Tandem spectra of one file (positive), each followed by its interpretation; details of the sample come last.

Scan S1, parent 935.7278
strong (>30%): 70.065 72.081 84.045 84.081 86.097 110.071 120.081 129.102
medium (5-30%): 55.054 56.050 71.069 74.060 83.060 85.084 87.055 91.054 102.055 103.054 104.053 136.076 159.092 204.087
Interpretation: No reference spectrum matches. No formula scored well. By mass alone: 159.092 C10H11N2+, 136.076 C8H10NO+, 129.102 C6H13N2O+, 120.081 C8H10N+, 103.054 C8H7+, 102.055 C4H8NO2+, 91.054 C7H7+, 87.055 C3H7N2O+, 86.097 C5H12N+, 84.081 C5H10N+, 84.045 C4H6NO+, 83.060 C4H7N2+, 74.060 C3H8NO+, 72.081 C4H10N+, 70.065 C4H8N+, 56.050 C3H6N+, 55.054 C4H7+. Commonly read as 136.076 (tyrosine immonium), 120.081 (phenylalanine immonium), 86.097 (leucine or isoleucine immonium), though other structures fit. RT 5.3 min.

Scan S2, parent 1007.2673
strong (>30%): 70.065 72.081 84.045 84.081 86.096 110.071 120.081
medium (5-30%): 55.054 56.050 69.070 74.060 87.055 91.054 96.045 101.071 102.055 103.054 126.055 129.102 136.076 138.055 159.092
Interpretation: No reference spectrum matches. No formula scored well. By mass alone: 159.092 C10H11N2+, 136.076 C8H10NO+, 126.055 C6H8NO2+, 120.081 C8H10N+, 103.054 C8H7+, 102.055 C4H8NO2+, 101.071 C4H9N2O+, 96.045 C5H6NO+, 91.054 C7H7+, 87.055 C3H7N2O+, 86.096 C5H12N+, 84.081 C5H10N+, 84.045 C4H6NO+, 74.060 C3H8NO+, 72.081 C4H10N+, 70.065 C4H8N+, 69.070 C5H9+, 56.050 C3H6N+, 55.054 C4H7+. Commonly read as 136.076 (tyrosine immonium), 120.081 (phenylalanine immonium), 86.096 (leucine or isoleucine immonium), though other structures fit. RT 5.3 min.

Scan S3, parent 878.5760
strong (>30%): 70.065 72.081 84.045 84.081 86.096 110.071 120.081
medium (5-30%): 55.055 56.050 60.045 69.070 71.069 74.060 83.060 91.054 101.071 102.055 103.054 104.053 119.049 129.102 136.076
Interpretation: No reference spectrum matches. No formula scored well. By mass alone: 136.076 C8H10NO+, 120.081 C8H10N+, 103.054 C8H7+, 102.055 C4H8NO2+, 101.071 C4H9N2O+, 91.054 C7H7+, 86.096 C5H12N+, 84.081 C5H10N+, 84.045 C4H6NO+, 83.060 C4H7N2+, 74.060 C3H8NO+, 72.081 C4H10N+, 70.065 C4H8N+, 69.070 C5H9+, 60.045 C2H6NO+, 56.050 C3H6N+, 55.055 C4H7+. Commonly read as 136.076 (tyrosine immonium), 120.081 (phenylalanine immonium), 86.096 (leucine or isoleucine immonium), though other structures fit. RT 5.3 min.

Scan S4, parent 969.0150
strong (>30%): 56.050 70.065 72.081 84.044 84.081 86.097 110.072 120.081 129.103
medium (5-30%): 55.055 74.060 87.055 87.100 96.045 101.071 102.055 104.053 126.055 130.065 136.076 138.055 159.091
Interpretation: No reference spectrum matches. No formula scored well. By mass alone: 159.091 C10H11N2+, 138.055 C7H8NO2+, 130.065 C9H8N+, 129.103 C6H13N2O+, 126.055 C6H8NO2+, 120.081 C8H10N+, 102.055 C4H8NO2+, 101.071 C4H9N2O+, 87.055 C3H7N2O+, 86.097 C5H12N+, 84.081 C5H10N+, 84.044 C4H6NO+, 74.060 C3H8NO+, 72.081 C4H10N+, 70.065 C4H8N+, 56.050 C3H6N+, 55.055 C4H7+. Commonly read as 120.081 (phenylalanine immonium), 86.097 (leucine or isoleucine immonium), 84.081 (lysine or pipecolate immonium), though other structures fit. RT 5.3 min.

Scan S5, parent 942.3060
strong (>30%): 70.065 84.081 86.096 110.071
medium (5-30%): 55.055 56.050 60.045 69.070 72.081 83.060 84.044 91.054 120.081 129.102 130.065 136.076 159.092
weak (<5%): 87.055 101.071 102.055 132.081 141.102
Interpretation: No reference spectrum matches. No formula scored well. By mass alone: 159.092 C10H11N2+, 136.076 C8H10NO+, 130.065 C9H8N+, 120.081 C8H10N+, 91.054 C7H7+, 86.096 C5H12N+, 84.081 C5H10N+, 84.044 C4H6NO+, 83.060 C4H7N2+, 72.081 C4H10N+, 70.065 C4H8N+, 69.070 C5H9+, 60.045 C2H6NO+, 56.050 C3H6N+, 55.055 C4H7+. Commonly read as 136.076 (tyrosine immonium), 120.081 (phenylalanine immonium), 86.096 (leucine or isoleucine immonium), though other structures fit. RT 5.3 min.

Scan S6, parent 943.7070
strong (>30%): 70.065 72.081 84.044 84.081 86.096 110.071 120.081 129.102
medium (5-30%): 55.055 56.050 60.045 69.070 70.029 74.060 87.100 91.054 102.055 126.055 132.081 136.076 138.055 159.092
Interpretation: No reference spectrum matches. No formula scored well. By mass alone: 159.092 C10H11N2+, 138.055 C7H8NO2+, 136.076 C8H10NO+, 132.081 C9H10N+, 126.055 C6H8NO2+, 120.081 C8H10N+, 102.055 C4H8NO2+, 91.054 C7H7+, 86.096 C5H12N+, 84.081 C5H10N+, 84.044 C4H6NO+, 74.060 C3H8NO+, 72.081 C4H10N+, 70.065 C4H8N+, 70.029 C3H4NO+, 69.070 C5H9+, 60.045 C2H6NO+, 56.050 C3H6N+, 55.055 C4H7+. Commonly read as 136.076 (tyrosine immonium), 120.081 (phenylalanine immonium), 86.096 (leucine or isoleucine immonium), though other structures fit. RT 5.3 min.

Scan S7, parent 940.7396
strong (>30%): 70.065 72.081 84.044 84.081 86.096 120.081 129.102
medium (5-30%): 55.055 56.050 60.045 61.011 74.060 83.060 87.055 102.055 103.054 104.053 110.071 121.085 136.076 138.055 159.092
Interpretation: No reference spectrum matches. No formula scored well. By mass alone: 159.092 C10H11N2+, 138.055 C7H8NO2+, 136.076 C8H10NO+, 129.102 C6H13N2O+, 120.081 C8H10N+, 103.054 C8H7+, 102.055 C4H8NO2+, 87.055 C3H7N2O+, 86.096 C5H12N+, 84.081 C5H10N+, 84.044 C4H6NO+, 83.060 C4H7N2+, 74.060 C3H8NO+, 72.081 C4H10N+, 70.065 C4H8N+, 60.045 C2H6NO+, 56.050 C3H6N+, 55.055 C4H7+. Commonly read as 136.076 (tyrosine immonium), 120.081 (phenylalanine immonium), 86.096 (leucine or isoleucine immonium), though other structures fit. RT 5.3 min.

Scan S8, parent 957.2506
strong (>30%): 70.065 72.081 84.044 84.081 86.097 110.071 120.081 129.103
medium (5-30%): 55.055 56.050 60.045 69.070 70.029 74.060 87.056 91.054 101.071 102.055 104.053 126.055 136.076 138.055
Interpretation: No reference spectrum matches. No formula scored well. By mass alone: 138.055 C7H8NO2+, 129.103 C6H13N2O+, 126.055 C6H8NO2+, 120.081 C8H10N+, 102.055 C4H8NO2+, 101.071 C4H9N2O+, 91.054 C7H7+, 87.056 C3H7N2O+, 86.097 C5H12N+, 84.081 C5H10N+, 84.044 C4H6NO+, 74.060 C3H8NO+, 72.081 C4H10N+, 70.065 C4H8N+, 70.029 C3H4NO+, 69.070 C5H9+, 60.045 C2H6NO+, 56.050 C3H6N+, 55.055 C4H7+. Commonly read as 120.081 (phenylalanine immonium), 86.097 (leucine or isoleucine immonium), 84.081 (lysine or pipecolate immonium), though other structures fit. RT 5.3 min.

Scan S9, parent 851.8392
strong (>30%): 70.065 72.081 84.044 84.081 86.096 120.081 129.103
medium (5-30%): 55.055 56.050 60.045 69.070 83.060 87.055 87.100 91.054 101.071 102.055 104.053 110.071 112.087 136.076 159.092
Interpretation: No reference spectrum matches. No formula scored well. By mass alone: 159.092 C10H11N2+, 136.076 C8H10NO+, 129.103 C6H13N2O+, 120.081 C8H10N+, 102.055 C4H8NO2+, 101.071 C4H9N2O+, 91.054 C7H7+, 87.055 C3H7N2O+, 86.096 C5H12N+, 84.081 C5H10N+, 84.044 C4H6NO+, 83.060 C4H7N2+, 72.081 C4H10N+, 70.065 C4H8N+, 69.070 C5H9+, 60.045 C2H6NO+, 56.050 C3H6N+, 55.055 C4H7+. Commonly read as 136.076 (tyrosine immonium), 120.081 (phenylalanine immonium), 86.096 (leucine or isoleucine immonium), though other structures fit. RT 5.3 min.

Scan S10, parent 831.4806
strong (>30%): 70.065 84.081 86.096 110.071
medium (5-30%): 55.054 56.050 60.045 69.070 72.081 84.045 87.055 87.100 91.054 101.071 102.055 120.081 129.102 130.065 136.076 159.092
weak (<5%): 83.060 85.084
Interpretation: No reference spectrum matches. No formula scored well. By mass alone: 159.092 C10H11N2+, 130.065 C9H8N+, 129.102 C6H13N2O+, 120.081 C8H10N+, 102.055 C4H8NO2+, 101.071 C4H9N2O+, 91.054 C7H7+, 87.055 C3H7N2O+, 86.096 C5H12N+, 84.081 C5H10N+, 84.045 C4H6NO+, 72.081 C4H10N+, 70.065 C4H8N+, 69.070 C5H9+, 60.045 C2H6NO+, 56.050 C3H6N+, 55.054 C4H7+. Commonly read as 120.081 (phenylalanine immonium), 86.096 (leucine or isoleucine immonium), 84.081 (lysine or pipecolate immonium), though other structures fit. RT 5.3 min.

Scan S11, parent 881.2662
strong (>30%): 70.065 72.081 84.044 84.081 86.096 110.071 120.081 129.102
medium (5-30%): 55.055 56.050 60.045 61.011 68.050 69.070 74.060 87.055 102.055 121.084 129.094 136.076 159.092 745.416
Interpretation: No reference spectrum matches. No formula scored well. By mass alone: 159.092 C10H11N2+, 120.081 C8H10N+, 102.055 C4H8NO2+, 87.055 C3H7N2O+, 86.096 C5H12N+, 84.081 C5H10N+, 84.044 C4H6NO+, 74.060 C3H8NO+, 72.081 C4H10N+, 70.065 C4H8N+, 69.070 C5H9+, 68.050 C4H6N+, 60.045 C2H6NO+, 56.050 C3H6N+, 55.055 C4H7+. Commonly read as 120.081 (phenylalanine immonium), 86.096 (leucine or isoleucine immonium), 84.081 (lysine or pipecolate immonium), though other structures fit. RT 5.3 min.

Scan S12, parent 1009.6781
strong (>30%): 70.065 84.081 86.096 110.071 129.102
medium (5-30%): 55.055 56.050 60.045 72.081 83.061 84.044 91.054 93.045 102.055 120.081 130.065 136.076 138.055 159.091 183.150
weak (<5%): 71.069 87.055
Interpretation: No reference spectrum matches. No formula scored well. By mass alone: 159.091 C10H11N2+, 130.065 C9H8N+, 129.102 C6H13N2O+, 120.081 C8H10N+, 102.055 C4H8NO2+, 93.045 C5H5N2+, 91.054 C7H7+, 86.096 C5H12N+, 84.081 C5H10N+, 84.044 C4H6NO+, 83.061 C4H7N2+, 72.081 C4H10N+, 70.065 C4H8N+, 60.045 C2H6NO+, 56.050 C3H6N+, 55.055 C4H7+. Commonly read as 120.081 (phenylalanine immonium), 86.096 (leucine or isoleucine immonium), 84.081 (lysine or pipecolate immonium), though other structures fit. RT 5.4 min.

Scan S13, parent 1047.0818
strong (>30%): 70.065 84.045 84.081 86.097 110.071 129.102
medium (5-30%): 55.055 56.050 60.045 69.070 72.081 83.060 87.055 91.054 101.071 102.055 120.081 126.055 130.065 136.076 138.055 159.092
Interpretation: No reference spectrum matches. No formula scored well. By mass alone: 159.092 C10H11N2+, 136.076 C8H10NO+, 130.065 C9H8N+, 120.081 C8H10N+, 102.055 C4H8NO2+, 101.071 C4H9N2O+, 91.054 C7H7+, 87.055 C3H7N2O+, 86.097 C5H12N+, 84.081 C5H10N+, 84.045 C4H6NO+, 83.060 C4H7N2+, 72.081 C4H10N+, 70.065 C4H8N+, 69.070 C5H9+, 60.045 C2H6NO+, 56.050 C3H6N+, 55.055 C4H7+. Commonly read as 136.076 (tyrosine immonium), 120.081 (phenylalanine immonium), 86.097 (leucine or isoleucine immonium), though other structures fit. RT 5.4 min.

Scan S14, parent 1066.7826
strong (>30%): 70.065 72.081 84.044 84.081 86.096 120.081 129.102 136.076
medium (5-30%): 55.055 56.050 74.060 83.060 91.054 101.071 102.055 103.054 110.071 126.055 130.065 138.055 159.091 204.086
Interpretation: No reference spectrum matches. No formula scored well. By mass alone: 159.091 C10H11N2+, 136.076 C8H10NO+, 130.065 C9H8N+, 126.055 C6H8NO2+, 120.081 C8H10N+, 103.054 C8H7+, 102.055 C4H8NO2+, 101.071 C4H9N2O+, 91.054 C7H7+, 86.096 C5H12N+, 84.081 C5H10N+, 84.044 C4H6NO+, 83.060 C4H7N2+, 74.060 C3H8NO+, 72.081 C4H10N+, 70.065 C4H8N+, 56.050 C3H6N+, 55.055 C4H7+. Commonly read as 136.076 (tyrosine immonium), 120.081 (phenylalanine immonium), 86.096 (leucine or isoleucine immonium), though other structures fit. RT 5.4 min.

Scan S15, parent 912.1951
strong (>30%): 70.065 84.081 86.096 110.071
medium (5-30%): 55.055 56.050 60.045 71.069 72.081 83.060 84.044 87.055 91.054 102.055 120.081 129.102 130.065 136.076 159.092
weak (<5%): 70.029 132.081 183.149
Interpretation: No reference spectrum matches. No formula scored well. By mass alone: 159.092 C10H11N2+, 136.076 C8H10NO+, 130.065 C9H8N+, 129.102 C6H13N2O+, 120.081 C8H10N+, 102.055 C4H8NO2+, 91.054 C7H7+, 87.055 C3H7N2O+, 86.096 C5H12N+, 84.081 C5H10N+, 84.044 C4H6NO+, 83.060 C4H7N2+, 72.081 C4H10N+, 70.065 C4H8N+, 60.045 C2H6NO+, 56.050 C3H6N+, 55.055 C4H7+. Commonly read as 136.076 (tyrosine immonium), 120.081 (phenylalanine immonium), 86.096 (leucine or isoleucine immonium), though other structures fit. RT 5.4 min.

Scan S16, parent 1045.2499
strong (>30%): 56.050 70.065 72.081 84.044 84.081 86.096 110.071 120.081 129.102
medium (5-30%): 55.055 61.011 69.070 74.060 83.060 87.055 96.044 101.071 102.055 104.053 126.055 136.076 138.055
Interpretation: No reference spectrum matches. No formula scored well. By mass alone: 129.102 C6H13N2O+, 120.081 C8H10N+, 102.055 C4H8NO2+, 101.071 C4H9N2O+, 87.055 C3H7N2O+, 86.096 C5H12N+, 84.081 C5H10N+, 84.044 C4H6NO+, 83.060 C4H7N2+, 74.060 C3H8NO+, 72.081 C4H10N+, 70.065 C4H8N+, 69.070 C5H9+, 56.050 C3H6N+, 55.055 C4H7+. Commonly read as 120.081 (phenylalanine immonium), 86.096 (leucine or isoleucine immonium), 84.081 (lysine or pipecolate immonium), though other structures fit. RT 5.4 min.

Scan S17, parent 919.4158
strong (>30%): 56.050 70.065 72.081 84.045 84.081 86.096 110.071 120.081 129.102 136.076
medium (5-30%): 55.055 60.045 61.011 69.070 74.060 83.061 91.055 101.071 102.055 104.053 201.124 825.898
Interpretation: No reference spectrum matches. No formula scored well. By mass alone: 136.076 C8H10NO+, 120.081 C8H10N+, 102.055 C4H8NO2+, 101.071 C4H9N2O+, 91.055 C7H7+, 86.096 C5H12N+, 84.081 C5H10N+, 84.045 C4H6NO+, 83.061 C4H7N2+, 74.060 C3H8NO+, 72.081 C4H10N+, 70.065 C4H8N+, 69.070 C5H9+, 60.045 C2H6NO+, 56.050 C3H6N+, 55.055 C4H7+. Commonly read as 136.076 (tyrosine immonium), 120.081 (phenylalanine immonium), 86.096 (leucine or isoleucine immonium), though other structures fit. RT 5.4 min.

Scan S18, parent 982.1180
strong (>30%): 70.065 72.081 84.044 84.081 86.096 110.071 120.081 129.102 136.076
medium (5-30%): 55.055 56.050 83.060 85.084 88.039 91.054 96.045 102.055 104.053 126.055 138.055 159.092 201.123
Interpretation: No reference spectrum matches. No formula scored well. By mass alone: 136.076 C8H10NO+, 126.055 C6H8NO2+, 120.081 C8H10N+, 102.055 C4H8NO2+, 96.045 C5H6NO+, 91.054 C7H7+, 88.039 C3H6NO2+, 86.096 C5H12N+, 84.081 C5H10N+, 84.044 C4H6NO+, 83.060 C4H7N2+, 72.081 C4H10N+, 70.065 C4H8N+, 56.050 C3H6N+, 55.055 C4H7+. Commonly read as 136.076 (tyrosine immonium), 120.081 (phenylalanine immonium), 86.096 (leucine or isoleucine immonium), though other structures fit. RT 5.4 min.

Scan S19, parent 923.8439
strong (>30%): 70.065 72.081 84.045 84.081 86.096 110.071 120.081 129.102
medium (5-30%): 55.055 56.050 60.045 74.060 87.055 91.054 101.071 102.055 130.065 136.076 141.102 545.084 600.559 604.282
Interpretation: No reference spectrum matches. No formula scored well. By mass alone: 130.065 C9H8N+, 120.081 C8H10N+, 102.055 C4H8NO2+, 101.071 C4H9N2O+, 91.054 C7H7+, 87.055 C3H7N2O+, 86.096 C5H12N+, 84.081 C5H10N+, 84.045 C4H6NO+, 74.060 C3H8NO+, 72.081 C4H10N+, 70.065 C4H8N+, 60.045 C2H6NO+, 56.050 C3H6N+, 55.055 C4H7+. Commonly read as 120.081 (phenylalanine immonium), 86.096 (leucine or isoleucine immonium), 84.081 (lysine or pipecolate immonium), though other structures fit. RT 5.4 min.

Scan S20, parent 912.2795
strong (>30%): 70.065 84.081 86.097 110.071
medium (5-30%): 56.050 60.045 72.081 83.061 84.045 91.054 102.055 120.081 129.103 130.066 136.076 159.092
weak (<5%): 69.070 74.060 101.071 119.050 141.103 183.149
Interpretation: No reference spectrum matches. No formula scored well. By mass alone: 159.092 C10H11N2+, 136.076 C8H10NO+, 130.066 C9H8N+, 129.103 C6H13N2O+, 120.081 C8H10N+, 102.055 C4H8NO2+, 91.054 C7H7+, 86.097 C5H12N+, 84.081 C5H10N+, 84.045 C4H6NO+, 83.061 C4H7N2+, 72.081 C4H10N+, 70.065 C4H8N+, 60.045 C2H6NO+, 56.050 C3H6N+. Commonly read as 120.081 (phenylalanine immonium), 86.097 (leucine or isoleucine immonium), 84.081 (lysine or pipecolate immonium), though other structures fit. RT 5.4 min.

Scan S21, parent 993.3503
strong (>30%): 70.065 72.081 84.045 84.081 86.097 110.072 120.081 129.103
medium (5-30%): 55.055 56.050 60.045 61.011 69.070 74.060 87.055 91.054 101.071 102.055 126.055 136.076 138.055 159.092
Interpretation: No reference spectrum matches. No formula scored well. By mass alone: 129.103 C6H13N2O+, 126.055 C6H8NO2+, 120.081 C8H10N+, 102.055 C4H8NO2+, 101.071 C4H9N2O+, 91.054 C7H7+, 87.055 C3H7N2O+, 86.097 C5H12N+, 84.081 C5H10N+, 84.045 C4H6NO+, 74.060 C3H8NO+, 72.081 C4H10N+, 70.065 C4H8N+, 69.070 C5H9+, 60.045 C2H6NO+, 56.050 C3H6N+, 55.055 C4H7+. Commonly read as 120.081 (phenylalanine immonium), 86.097 (leucine or isoleucine immonium), 84.081 (lysine or pipecolate immonium), though other structures fit. RT 5.4 min.

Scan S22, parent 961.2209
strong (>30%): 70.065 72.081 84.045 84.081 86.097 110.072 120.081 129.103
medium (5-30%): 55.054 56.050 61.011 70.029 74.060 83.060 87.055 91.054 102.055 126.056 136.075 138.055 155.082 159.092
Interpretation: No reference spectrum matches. No formula scored well. By mass alone: 159.092 C10H11N2+, 129.103 C6H13N2O+, 126.056 C6H8NO2+, 120.081 C8H10N+, 102.055 C4H8NO2+, 91.054 C7H7+, 87.055 C3H7N2O+, 86.097 C5H12N+, 84.081 C5H10N+, 84.045 C4H6NO+, 83.060 C4H7N2+, 74.060 C3H8NO+, 72.081 C4H10N+, 70.065 C4H8N+, 70.029 C3H4NO+, 56.050 C3H6N+, 55.054 C4H7+. Commonly read as 120.081 (phenylalanine immonium), 86.097 (leucine or isoleucine immonium), 84.081 (lysine or pipecolate immonium), though other structures fit. RT 5.4 min.

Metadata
MS platform: Q Exactive
Study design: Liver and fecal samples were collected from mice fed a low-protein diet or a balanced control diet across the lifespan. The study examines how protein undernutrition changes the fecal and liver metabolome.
Run type: blank
Title: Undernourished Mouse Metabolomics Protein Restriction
